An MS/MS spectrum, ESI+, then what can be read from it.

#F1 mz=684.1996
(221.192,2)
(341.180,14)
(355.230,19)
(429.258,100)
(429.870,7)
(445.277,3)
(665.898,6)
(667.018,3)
Reads as siloxane background ion. A better scan would help confirm this. Retention 61.6 min.

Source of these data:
Source: Homo sapiens
Instrument: LTQ Orbitrap Velos
Run details: material: primary human airway epithelial cells; treatment: mock infection; time: 0 h; method: lipidomics LC-MS/MS positive mode, HSS T3 column, LTQ Orbitrap Velos
Project: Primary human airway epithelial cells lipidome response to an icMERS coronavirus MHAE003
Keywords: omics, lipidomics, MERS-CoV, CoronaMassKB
